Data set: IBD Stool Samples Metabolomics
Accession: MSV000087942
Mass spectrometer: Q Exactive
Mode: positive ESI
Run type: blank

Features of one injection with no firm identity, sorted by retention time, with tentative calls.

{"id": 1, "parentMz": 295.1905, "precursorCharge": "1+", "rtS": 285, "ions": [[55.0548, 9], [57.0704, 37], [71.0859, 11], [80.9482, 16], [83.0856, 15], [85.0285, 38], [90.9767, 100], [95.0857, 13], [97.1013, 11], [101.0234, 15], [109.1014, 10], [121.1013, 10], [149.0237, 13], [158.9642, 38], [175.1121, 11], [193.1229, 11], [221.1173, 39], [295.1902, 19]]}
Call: Tentative composition C17H27O4+. Confidence 0.75.
Fragment ions: m/z 55.0548 C4H7+; m/z 57.0704 C4H9+; m/z 71.0859 C5H11+; m/z 83.0856 C6H11+; m/z 85.0285 C4H5O2+; m/z 95.0857 C7H11+; m/z 97.1013 C7H13+; m/z 101.0234 C4H5O3+; m/z 109.1014 C8H13+; m/z 121.1013 C9H13+; m/z 149.0237 C8H5O3+; m/z 175.1121 C12H15O+; m/z 193.1229 C12H17O2+; m/z 221.1173 C13H17O3+ (C4H10O lost); m/z 295.1902 C17H27O4+ precursor

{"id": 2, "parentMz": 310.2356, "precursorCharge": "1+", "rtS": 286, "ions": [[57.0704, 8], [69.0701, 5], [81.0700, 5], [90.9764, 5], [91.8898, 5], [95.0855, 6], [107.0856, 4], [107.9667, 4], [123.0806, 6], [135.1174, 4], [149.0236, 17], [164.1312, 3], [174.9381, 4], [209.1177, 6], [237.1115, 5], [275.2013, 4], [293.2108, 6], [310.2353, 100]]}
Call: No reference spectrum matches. No formula scored well. Small ions: 107.0856 C8H11+, 95.0855 C7H11+, 81.0700 C6H9+, 69.0701 C5H9+, 57.0704 C4H9+.

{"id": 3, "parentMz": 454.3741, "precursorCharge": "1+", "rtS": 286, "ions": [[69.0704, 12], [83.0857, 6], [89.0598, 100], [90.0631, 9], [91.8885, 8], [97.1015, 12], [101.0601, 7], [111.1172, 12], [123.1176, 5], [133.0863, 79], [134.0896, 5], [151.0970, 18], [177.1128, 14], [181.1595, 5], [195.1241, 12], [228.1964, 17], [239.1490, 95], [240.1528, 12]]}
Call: Tentatively CCCCCCCCCCCOCCOCCOCCOCCOCCOCCO or a related isomer (C23H48O7, [M+NH4]+). Confidence 0.52.
Fragment ions: m/z 69.0704 C5H9+; m/z 83.0857 C6H11+; m/z 89.0598 C4H9O2+; m/z 97.1015 C7H13+; m/z 101.0601 C5H9O2+; m/z 111.1172 C8H15+; m/z 123.1176 C9H15+; m/z 133.0863 C6H13O3+; m/z 151.0970 C6H15O4+; m/z 177.1128 C8H17O4+; m/z 181.1595 C12H21O+; m/z 228.1964 C13H26NO2+; m/z 239.1490 C10H23O6+

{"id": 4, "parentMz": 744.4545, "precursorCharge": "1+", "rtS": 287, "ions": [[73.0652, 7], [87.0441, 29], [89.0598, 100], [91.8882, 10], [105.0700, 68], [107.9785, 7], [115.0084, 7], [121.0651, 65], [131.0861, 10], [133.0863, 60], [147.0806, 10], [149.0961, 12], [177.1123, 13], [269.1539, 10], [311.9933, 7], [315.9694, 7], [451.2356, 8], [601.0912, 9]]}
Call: Ion C38H66NO13+, likely [M+NH4]+ of C38H62O13; structure open. Confidence 0.84.
Fragment ions: m/z 73.0652 C4H9O+; m/z 87.0441 C4H7O2+; m/z 89.0598 C4H9O2+; m/z 105.0700 C8H9+; m/z 121.0651 C8H9O+; m/z 131.0861 C10H11+; m/z 133.0863 C6H13O3+; m/z 147.0806 C10H11O+; m/z 149.0961 C10H13O+; m/z 177.1123 C8H17O4+; m/z 269.1539 C18H21O2+

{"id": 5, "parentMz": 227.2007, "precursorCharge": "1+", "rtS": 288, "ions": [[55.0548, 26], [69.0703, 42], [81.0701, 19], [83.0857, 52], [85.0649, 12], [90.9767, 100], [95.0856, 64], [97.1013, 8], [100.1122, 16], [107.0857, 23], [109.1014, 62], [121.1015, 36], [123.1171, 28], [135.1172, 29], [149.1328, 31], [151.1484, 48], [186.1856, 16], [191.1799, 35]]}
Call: The ion is C14H27O2+. Confidence 1.00.
Fragment ions: m/z 55.0548 C4H7+; m/z 69.0703 C5H9+; m/z 81.0701 C6H9+; m/z 83.0857 C6H11+; m/z 85.0649 C5H9O+; m/z 95.0856 C7H11+; m/z 97.1013 C7H13+; m/z 107.0857 C8H11+; m/z 109.1014 C8H13+; m/z 121.1015 C9H13+; m/z 123.1171 C9H15+; m/z 149.1328 C11H17+ (C3H10O2 lost); m/z 151.1484 C11H19+ (C3H8O2 lost); m/z 191.1799 C14H23+ (2 H2O lost)

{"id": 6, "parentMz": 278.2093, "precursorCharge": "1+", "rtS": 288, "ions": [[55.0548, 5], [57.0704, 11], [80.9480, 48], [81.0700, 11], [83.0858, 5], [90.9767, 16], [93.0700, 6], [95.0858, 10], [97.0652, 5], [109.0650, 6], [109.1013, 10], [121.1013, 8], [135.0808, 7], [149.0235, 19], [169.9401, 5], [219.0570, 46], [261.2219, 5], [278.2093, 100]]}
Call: The ion is C15H29NNaO2+. This ion alone may not settle the call.

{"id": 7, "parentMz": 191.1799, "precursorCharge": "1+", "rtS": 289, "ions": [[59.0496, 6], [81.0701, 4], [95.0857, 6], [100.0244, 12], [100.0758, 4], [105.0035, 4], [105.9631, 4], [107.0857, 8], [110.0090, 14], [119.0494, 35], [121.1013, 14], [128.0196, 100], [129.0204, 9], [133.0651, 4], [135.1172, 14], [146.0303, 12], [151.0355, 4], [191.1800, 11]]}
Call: Tentative composition C14H23+. Some main peaks are unassigned, so the spectrum may be mixed.

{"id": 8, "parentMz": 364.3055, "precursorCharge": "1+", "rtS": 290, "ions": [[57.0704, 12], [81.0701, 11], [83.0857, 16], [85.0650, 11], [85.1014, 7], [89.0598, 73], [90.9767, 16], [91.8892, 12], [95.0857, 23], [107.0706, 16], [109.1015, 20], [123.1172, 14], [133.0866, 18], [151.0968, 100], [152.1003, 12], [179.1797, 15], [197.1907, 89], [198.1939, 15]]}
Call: Ion C19H42NO5+, likely [M+NH4]+ of C19H38O5; structure open. Confidence 0.82.
Fragment ions: m/z 57.0704 C4H9+; m/z 81.0701 C6H9+; m/z 83.0857 C6H11+; m/z 85.0650 C5H9O+; m/z 85.1014 C6H13+; m/z 95.0857 C7H11+; m/z 107.0706 C4H11O3+; m/z 109.1015 C8H13+; m/z 123.1172 C9H15+; m/z 151.0968 C6H15O4+; m/z 179.1797 C13H23+; m/z 197.1907 C13H25O+

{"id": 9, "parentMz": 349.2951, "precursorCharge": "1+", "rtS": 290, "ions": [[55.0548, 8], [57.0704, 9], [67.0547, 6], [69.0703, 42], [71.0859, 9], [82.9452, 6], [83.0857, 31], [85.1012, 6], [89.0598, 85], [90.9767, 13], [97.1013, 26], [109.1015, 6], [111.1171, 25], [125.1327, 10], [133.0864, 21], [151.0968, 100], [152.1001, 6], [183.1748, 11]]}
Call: Tentatively 2-[2-[2-(2-undecoxyethoxy)ethoxy]ethoxy]ethanol, CCCCCCCCCCCOCCOCCOCCOCCO or a related isomer (C19H40O5, [M+H]+). Confidence 0.51.
Fragment ions: m/z 55.0548 C4H7+; m/z 57.0704 C4H9+; m/z 67.0547 C5H7+; m/z 69.0703 C5H9+; m/z 71.0859 C5H11+; m/z 83.0857 C6H11+; m/z 85.1012 C6H13+; m/z 97.1013 C7H13+; m/z 109.1015 C8H13+; m/z 111.1171 C8H15+; m/z 125.1327 C9H17+; m/z 151.0968 C6H15O4+; m/z 183.1748 C12H23O+

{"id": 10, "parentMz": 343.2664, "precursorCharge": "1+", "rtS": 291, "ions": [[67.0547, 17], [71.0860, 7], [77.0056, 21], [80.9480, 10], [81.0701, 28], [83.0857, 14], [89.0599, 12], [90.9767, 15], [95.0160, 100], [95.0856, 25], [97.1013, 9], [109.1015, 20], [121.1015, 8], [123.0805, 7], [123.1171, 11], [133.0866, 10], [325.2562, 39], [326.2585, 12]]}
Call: Tentative composition C20H39O2S+. Confidence 0.62.
Chance of each structure for C20H38O2S [M+H]+: 16% CCCCCC=CCC=CCCCCCCCCS(=O)CCO (in silico); 84% not listed
Fragment ions: m/z 67.0547 C5H7+; m/z 71.0860 C5H11+; m/z 77.0056 C2H5OS+; m/z 81.0701 C6H9+; m/z 83.0857 C6H11+; m/z 95.0160 C2H7O2S+; m/z 95.0856 C7H11+; m/z 97.1013 C7H13+; m/z 109.1015 C8H13+; m/z 121.1015 C9H13+; m/z 123.0805 C8H11O+; m/z 123.1171 C9H15+; m/z 325.2562 C20H37OS+ (H2O lost)

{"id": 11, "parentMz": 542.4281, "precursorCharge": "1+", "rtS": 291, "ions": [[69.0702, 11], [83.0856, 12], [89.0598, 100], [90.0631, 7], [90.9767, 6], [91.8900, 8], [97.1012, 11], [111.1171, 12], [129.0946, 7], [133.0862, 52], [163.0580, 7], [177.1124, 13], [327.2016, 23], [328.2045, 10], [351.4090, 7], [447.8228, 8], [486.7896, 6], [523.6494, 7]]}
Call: Tentative composition C27H60NO9+. A better scan would help confirm this. Confidence 0.70.
Fragment ions: m/z 69.0702 C5H9+; m/z 83.0856 C6H11+; m/z 89.0598 C4H9O2+; m/z 97.1012 C7H13+; m/z 111.1171 C8H15+; m/z 133.0862 C6H13O3+; m/z 177.1124 C8H17O4+; m/z 327.2016 C14H31O8+

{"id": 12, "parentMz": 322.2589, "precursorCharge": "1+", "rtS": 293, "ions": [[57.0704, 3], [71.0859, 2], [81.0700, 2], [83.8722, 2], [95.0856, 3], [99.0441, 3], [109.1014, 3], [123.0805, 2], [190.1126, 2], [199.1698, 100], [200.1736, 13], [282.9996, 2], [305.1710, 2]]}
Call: Ion C16H36NO5+, likely [M+NH4]+ of C16H32O5; structure open. Some main peaks are unassigned, so the spectrum may be mixed.

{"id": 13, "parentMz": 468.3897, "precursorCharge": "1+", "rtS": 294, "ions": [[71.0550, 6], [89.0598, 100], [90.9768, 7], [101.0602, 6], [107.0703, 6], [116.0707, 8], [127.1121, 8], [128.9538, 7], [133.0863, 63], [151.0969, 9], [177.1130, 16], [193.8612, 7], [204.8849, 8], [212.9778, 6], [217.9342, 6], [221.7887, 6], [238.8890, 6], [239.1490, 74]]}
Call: Tentatively Hexaethylene glycol monododecyl ether, CCCCCCCCCCCCOCCOCCOCCOCCOCCOCCO or a related isomer (C24H50O7, [M+NH4]+). Confidence 0.52.
Chance of each structure for C24H50O7 [M+NH4]+: 8% OCCCCCCCCCCCCCCOCCOCCOCCOCCOCCO (in silico); 6% CCCCCCCCCCCCC(O)COCCOCCOCCOCCOCCO; 4% Hexaethylene glycol monododecyl ether, CCCCCCCCCCCCOCCOCCOCCOCCOCCOCCO; 82% not listed
Fragment ions: m/z 101.0602 C5H9O2+; m/z 107.0703 C4H11O3+; m/z 127.1121 C8H15O+; m/z 151.0969 C6H15O4+; m/z 239.1490 C10H23O6+

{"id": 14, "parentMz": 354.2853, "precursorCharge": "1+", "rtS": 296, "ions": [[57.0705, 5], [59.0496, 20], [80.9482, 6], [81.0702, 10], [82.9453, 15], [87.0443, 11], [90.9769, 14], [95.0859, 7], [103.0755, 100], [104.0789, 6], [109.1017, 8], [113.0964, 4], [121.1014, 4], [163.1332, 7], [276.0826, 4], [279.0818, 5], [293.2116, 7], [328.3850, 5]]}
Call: Ion C17H40NO6+, likely [M+NH4]+ of C17H36O6; structure open. Class: Organooxygen compounds. Confidence 0.81.
Chance of each structure for C17H36O6 [M+NH4]+: 15% CCCCCCOCCOCCOCCOCCOCCOC; 85% not listed
Fragment ions: m/z 57.0705 C4H9+; m/z 59.0496 C3H7O+; m/z 81.0702 C6H9+; m/z 87.0443 C4H7O2+; m/z 95.0859 C7H11+; m/z 103.0755 C5H11O2+; m/z 109.1017 C8H13+; m/z 113.0964 C7H13O+; m/z 121.1014 C9H13+; m/z 163.1332 C8H19O3+

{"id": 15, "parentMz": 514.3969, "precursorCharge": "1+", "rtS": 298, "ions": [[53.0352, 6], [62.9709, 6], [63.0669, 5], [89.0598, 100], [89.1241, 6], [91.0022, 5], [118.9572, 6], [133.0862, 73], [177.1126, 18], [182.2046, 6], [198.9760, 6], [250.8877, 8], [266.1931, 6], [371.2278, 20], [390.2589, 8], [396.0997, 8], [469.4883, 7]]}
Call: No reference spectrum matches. No formula scored well. Small ions: 133.0862 C6H13O3+, 89.0598 C4H9O2+. Often a marker: 133.0862 (polyethylene glycol unit), 89.0598 (polyethylene glycol unit); isomers are possible.

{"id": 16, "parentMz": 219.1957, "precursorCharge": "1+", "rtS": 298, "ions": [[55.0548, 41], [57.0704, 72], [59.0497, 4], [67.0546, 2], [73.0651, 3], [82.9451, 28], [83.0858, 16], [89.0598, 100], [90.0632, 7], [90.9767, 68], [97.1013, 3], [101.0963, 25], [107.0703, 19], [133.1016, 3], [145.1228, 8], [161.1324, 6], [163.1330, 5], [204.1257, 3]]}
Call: Ion C12H27O3+, likely [M+H]+ of C12H26O3; structure open. Confidence 0.87.
Chance of each structure for C12H26O3 [M+H]+: 52% 1-[2-(2-butoxyethoxy)ethoxy]butane, CCCCOCCOCCOCCCC; 48% not listed
Fragment ions: m/z 55.0548 C4H7+; m/z 57.0704 C4H9+; m/z 83.0858 C6H11+; m/z 101.0963 C6H13O+; m/z 107.0703 C4H11O3+; m/z 145.1228 C8H17O2+ (C4H10O lost); m/z 163.1330 C8H19O3+ (C4H8 lost)

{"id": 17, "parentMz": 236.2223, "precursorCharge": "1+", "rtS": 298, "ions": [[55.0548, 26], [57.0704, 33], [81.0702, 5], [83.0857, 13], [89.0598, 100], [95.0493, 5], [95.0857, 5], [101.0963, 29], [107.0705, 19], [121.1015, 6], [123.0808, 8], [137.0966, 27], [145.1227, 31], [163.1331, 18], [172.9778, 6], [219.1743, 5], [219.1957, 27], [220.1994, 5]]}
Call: Likely 1-[2-(2-butoxyethoxy)ethoxy]butane, CCCCOCCOCCOCCCC (C12H26O3, [M+NH4]+). Confidence 0.74.
Chance of each structure for C12H26O3 [M+NH4]+: 74% 1-[2-(2-butoxyethoxy)ethoxy]butane, CCCCOCCOCCOCCCC; 26% not listed
Fragment ions: m/z 55.0548 C4H7+; m/z 57.0704 C4H9+; m/z 81.0702 C6H9+; m/z 83.0857 C6H11+; m/z 95.0857 C7H11+; m/z 101.0963 C6H13O+; m/z 107.0705 C4H11O3+; m/z 121.1015 C9H13+; m/z 163.1331 C8H19O3+ (C4H11N lost); m/z 219.1957 C12H27O3+ (NH3 lost)

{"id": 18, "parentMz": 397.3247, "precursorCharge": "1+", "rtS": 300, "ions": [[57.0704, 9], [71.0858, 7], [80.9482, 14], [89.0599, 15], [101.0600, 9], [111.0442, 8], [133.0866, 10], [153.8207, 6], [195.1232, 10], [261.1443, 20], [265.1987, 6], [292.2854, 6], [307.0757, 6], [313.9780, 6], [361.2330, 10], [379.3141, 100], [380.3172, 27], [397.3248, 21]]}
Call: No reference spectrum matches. Formula candidates: C23H45N2OS+, score 0.16. Neutral losses: H2O to 379.3141. Small ions: 133.0866 C6H13O3+, 111.0442 C6H7O2+, 101.0600 C5H9O2+, 89.0599 C4H9O2+, 71.0858 C5H11+, 57.0704 C4H9+. Often a marker: 89.0599 (polyethylene glycol unit); isomers are possible.

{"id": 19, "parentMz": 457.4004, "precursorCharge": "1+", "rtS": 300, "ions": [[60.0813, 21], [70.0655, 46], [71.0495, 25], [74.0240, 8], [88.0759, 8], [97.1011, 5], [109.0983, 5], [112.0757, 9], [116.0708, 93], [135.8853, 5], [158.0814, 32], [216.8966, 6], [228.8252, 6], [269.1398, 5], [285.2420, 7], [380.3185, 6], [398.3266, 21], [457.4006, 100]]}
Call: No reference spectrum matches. Formula candidates: C26H53N2O4+, score 0.64. If right, neutral C26H52N2O4, [M+H]+. Under C26H53N2O4+: peaks explained: 398.3266 C23H44NO4+, 285.2420 C17H33O3+, 158.0814 C7H12NO3+, 116.0708 C5H10NO2+, 112.0757 C6H10NO+, 97.1011 C7H13+, 88.0759 C4H10NO+, 74.0240 C2H4NO2+, 71.0495 C4H7O+, 70.0655 C4H8N+, 60.0813 C3H10N+. Neutral losses: C3H9N to 398.3266.

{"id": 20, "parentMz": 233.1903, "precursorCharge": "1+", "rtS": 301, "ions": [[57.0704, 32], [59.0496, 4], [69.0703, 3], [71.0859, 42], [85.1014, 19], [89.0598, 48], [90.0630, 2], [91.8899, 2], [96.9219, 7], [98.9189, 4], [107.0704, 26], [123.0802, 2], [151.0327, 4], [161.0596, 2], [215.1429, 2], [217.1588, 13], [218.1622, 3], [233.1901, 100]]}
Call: Tentative composition C16H25O+. Confidence 0.83.
Chance of each structure for C16H24O [M+H]+: 10% 1-(3,5-ditert-butylphenyl)ethanone, CC(=O)c1cc(C(C)(C)C)cc(C(C)(C)C)c1; 90% not listed
Fragment ions: m/z 57.0704 C4H9+; m/z 59.0496 C3H7O+; m/z 69.0703 C5H9+; m/z 71.0859 C5H11+; m/z 85.1014 C6H13+; m/z 123.0802 C8H11O+; m/z 217.1588 C15H21O+ (CH4 lost); m/z 233.1901 C16H25O+ precursor

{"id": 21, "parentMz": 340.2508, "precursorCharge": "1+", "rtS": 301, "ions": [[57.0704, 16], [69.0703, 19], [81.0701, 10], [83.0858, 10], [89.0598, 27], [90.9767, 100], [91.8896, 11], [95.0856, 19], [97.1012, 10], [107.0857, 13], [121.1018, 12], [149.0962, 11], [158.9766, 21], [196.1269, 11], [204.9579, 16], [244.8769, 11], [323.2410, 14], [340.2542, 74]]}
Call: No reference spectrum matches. No formula scored well. Small ions: 121.1018 C9H13+, 107.0857 C8H11+, 97.1012 C7H13+, 95.0856 C7H11+, 89.0598 C4H9O2+, 83.0858 C6H11+, 81.0701 C6H9+, 69.0703 C5H9+, 57.0704 C4H9+. Often a marker: 89.0598 (polyethylene glycol unit); isomers are possible.

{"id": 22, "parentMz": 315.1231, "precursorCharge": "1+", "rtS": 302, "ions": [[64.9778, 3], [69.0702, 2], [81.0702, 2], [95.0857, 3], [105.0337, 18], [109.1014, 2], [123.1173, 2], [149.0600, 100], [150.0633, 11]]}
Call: Likely Diethylene glycol dibenzoate, O=C(OCCOCCOC(=O)c1ccccc1)c1ccccc1 (C18H18O5, [M+H]+). Confidence 0.82.
Chance of each structure for C18H18O5 [M+H]+: 82% Diethylene glycol dibenzoate, O=C(OCCOCCOC(=O)c1ccccc1)c1ccccc1; 18% not listed
Fragment ions: m/z 105.0337 C7H5O+ benzoyl; m/z 149.0600 C9H9O2+

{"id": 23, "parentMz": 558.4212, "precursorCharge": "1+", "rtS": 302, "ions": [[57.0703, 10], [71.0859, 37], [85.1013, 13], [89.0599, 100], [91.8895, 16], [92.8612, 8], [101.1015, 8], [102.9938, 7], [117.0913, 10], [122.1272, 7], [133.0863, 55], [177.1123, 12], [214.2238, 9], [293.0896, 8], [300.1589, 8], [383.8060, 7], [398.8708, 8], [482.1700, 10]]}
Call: Tentatively CCCCCCCCCOCCOCCOCCOCCOCCOCCOCCOCCOCCO (C27H56O10, [M+NH4]+). Confidence 0.51.
Chance of each structure for C27H56O10 [M+NH4]+: 51% CCCCCCCCCOCCOCCOCCOCCOCCOCCOCCOCCOCCO; 49% not listed
Fragment ions: m/z 57.0703 C4H9+; m/z 71.0859 C5H11+; m/z 85.1013 C6H13+; m/z 89.0599 C4H9O2+; m/z 117.0913 C6H13O2+; m/z 133.0863 C6H13O3+; m/z 177.1123 C8H17O4+

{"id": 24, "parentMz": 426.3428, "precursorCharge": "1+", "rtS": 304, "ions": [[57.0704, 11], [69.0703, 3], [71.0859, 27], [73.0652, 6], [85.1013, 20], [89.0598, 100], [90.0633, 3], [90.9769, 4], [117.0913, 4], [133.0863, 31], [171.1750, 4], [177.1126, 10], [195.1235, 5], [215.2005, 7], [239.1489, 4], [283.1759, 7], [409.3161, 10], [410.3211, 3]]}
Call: Tentatively CCCCCCCCCOCCOCCOCCOCCOCCOCCO or a related isomer (C21H44O7, [M+NH4]+). Confidence 0.51.
Chance of each structure for C21H44O7 [M+NH4]+: 37% CCCCCCCCCOCCOCCOCCOCCOCCOCCO; 4% CC(C)CCCCCCOCCOCCOCCOCCOCCOCCO (in silico); 59% not listed
Fragment ions: m/z 57.0704 C4H9+; m/z 71.0859 C5H11+; m/z 73.0652 C4H9O+; m/z 85.1013 C6H13+; m/z 89.0598 C4H9O2+; m/z 133.0863 C6H13O3+; m/z 171.1750 C11H23O+; m/z 177.1126 C8H17O4+; m/z 195.1235 C8H19O5+; m/z 215.2005 C13H27O2+; m/z 239.1489 C10H23O6+; m/z 283.1759 C12H27O7+; m/z 409.3161 C21H45O7+ (NH3 lost)

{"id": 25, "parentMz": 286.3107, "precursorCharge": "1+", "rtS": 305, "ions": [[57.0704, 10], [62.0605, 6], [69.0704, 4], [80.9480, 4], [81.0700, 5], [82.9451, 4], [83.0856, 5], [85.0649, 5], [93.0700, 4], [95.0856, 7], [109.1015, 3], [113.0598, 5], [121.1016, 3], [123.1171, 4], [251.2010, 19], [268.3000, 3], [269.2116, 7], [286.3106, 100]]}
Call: The ion is C18H40NO+. A better scan would help confirm this.
